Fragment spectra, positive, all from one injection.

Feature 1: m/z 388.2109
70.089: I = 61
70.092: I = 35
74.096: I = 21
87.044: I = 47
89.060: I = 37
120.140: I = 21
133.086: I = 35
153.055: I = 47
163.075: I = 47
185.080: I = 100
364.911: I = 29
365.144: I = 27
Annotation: Ion formula probably C22H30NO5+. A better scan would help confirm this. Estimated probability 0.78. It comes off at 2.0 min.

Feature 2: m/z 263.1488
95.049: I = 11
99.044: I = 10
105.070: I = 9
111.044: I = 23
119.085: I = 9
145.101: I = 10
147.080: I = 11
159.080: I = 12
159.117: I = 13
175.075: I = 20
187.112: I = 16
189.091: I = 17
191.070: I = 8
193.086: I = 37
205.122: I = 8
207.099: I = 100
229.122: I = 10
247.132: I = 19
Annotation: Fragments: 193.086 C11H13O3+, 175.075 C11H11O2+, 159.080 C11H11O+, 147.080 C10H11O+, 111.044 C6H7O2+, 95.049 C6H7O+. Ion formula probably C12H23O6+. It comes off at 2.9 min.

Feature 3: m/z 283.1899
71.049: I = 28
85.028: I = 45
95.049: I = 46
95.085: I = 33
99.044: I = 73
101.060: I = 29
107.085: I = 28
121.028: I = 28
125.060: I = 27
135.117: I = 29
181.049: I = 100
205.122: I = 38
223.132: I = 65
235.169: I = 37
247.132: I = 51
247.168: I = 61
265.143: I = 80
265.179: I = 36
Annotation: Fragment formulas: 247.168 C16H23O2+, 223.132 C13H19O3+, 99.044 C5H7O2+. C16H27O4+; most likely C16H26O4 as [M+H]+. No structure assigned. Estimated probability 0.97. It comes off at 3.7 min.

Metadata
Source given for the study: built environment
MS platform: Q Exactive
Preparation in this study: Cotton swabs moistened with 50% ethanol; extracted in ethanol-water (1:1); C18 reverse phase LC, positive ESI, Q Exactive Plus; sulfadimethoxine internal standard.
Surface location: couch
Method: C18 positive ESI Q Exactive Plus
Material: plastic surface swab
Setting: office building
Extract: 50% ethanol
Dataset: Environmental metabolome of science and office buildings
